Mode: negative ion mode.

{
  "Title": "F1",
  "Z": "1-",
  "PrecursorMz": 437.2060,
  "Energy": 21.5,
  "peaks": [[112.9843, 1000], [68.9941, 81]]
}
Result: Ion formula probably C23H30N2NaO5-. Another ion of the same compound would help confirm this. Retention time: 23.3 min.

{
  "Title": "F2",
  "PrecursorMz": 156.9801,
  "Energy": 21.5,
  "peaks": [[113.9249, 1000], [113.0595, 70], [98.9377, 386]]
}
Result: Reads as inorganic or metal-containing ion. (p = 0.80). Retention time: 23.3 min.

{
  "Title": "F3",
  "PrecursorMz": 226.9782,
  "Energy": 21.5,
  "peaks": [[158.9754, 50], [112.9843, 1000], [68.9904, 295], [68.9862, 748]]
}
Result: Reads as inorganic or metal-containing ion. (p = 0.80). Retention time: 23.3 min.

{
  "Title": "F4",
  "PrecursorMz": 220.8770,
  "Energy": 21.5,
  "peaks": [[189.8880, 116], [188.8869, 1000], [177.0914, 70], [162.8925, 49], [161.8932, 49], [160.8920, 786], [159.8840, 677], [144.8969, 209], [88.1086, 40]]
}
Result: Reads as inorganic or metal-containing ion. (p = 0.80). Retention time: 23.4 min.

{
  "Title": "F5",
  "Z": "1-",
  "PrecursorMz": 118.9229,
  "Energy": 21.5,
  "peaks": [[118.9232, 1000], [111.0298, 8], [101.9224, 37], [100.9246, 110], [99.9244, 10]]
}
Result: Reads as inorganic or metal-containing ion. (p = 0.80) The spectrum may be mixed. Retention time: 23.4 min.

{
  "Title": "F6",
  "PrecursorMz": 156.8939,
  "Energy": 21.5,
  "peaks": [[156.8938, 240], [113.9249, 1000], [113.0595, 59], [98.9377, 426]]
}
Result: Reads as inorganic or metal-containing ion. (p = 0.80) The spectrum may be mixed. Retention time: 23.3 min.

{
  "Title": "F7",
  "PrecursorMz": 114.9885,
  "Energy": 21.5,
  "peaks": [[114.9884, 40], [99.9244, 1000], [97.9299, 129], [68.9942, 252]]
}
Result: Reads as inorganic or metal-containing ion. This scan alone may not settle the call. (p = 0.78) The spectrum may be mixed. Retention time: 23.3 min.

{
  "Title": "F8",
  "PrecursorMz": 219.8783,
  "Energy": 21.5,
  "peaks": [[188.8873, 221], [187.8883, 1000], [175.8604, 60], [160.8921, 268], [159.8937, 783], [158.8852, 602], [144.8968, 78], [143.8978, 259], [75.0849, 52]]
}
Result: Reads as inorganic or metal-containing ion. (p = 0.80). Retention time: 23.4 min.

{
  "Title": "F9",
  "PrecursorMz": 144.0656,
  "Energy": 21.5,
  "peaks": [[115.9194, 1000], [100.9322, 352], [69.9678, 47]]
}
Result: Reads as inorganic or metal-containing ion. (p = 0.80). Retention time: 23.3 min.

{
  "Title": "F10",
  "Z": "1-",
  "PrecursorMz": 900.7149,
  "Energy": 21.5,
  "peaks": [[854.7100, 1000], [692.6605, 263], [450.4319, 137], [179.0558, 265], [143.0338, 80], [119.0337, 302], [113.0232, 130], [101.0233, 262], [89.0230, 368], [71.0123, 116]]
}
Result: Composition C51H98NO11-; not identified further. Retention time: 23.3 min.

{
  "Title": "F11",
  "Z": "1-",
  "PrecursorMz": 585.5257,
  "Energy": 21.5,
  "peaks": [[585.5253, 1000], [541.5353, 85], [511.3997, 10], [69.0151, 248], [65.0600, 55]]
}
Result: Ion formula probably C39H69O3-. This scan alone may not settle the call. Retention time: 23.3 min.

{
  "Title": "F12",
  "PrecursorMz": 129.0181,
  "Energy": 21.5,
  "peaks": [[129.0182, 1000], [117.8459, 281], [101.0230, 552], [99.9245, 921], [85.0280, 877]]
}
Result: Reads as inorganic or metal-containing ion. This scan alone may not settle the call. (p = 0.78) The spectrum may be mixed. Retention time: 23.3 min.

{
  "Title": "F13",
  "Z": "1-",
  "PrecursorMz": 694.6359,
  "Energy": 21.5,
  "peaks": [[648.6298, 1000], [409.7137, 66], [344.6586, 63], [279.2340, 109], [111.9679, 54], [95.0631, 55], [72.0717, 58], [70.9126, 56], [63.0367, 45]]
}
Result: Composition C43H84NO5-; not identified further. This scan alone may not settle the call. (p = 0.93). Retention time: 23.3 min.
Peak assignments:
  648.6298 C42H82NO3-

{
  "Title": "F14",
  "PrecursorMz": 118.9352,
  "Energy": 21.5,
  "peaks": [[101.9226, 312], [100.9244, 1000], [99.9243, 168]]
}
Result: Reads as inorganic or metal-containing ion. This scan alone may not settle the call. (p = 0.78) The spectrum may be mixed. Retention time: 23.3 min.

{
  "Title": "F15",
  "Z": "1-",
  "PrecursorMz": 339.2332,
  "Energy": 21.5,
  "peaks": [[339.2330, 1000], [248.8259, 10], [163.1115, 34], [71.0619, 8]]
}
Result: Ion formula probably C23H31O2-. Retention time: 23.3 min.

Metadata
Species: Solanum lycopersicum
Mass spectrometer: Thermo Q Exactive Plus Orbitrap
Preparation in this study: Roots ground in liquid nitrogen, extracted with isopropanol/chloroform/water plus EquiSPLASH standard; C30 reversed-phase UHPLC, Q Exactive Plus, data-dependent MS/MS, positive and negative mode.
Sample: strain: Moneymaker; material: roots; treatment: hypoxia (48 h waterlogging); method: C30 reversed phase, negative mode; extract: isopropanol/chloroform/methanol lipid extraction
Project: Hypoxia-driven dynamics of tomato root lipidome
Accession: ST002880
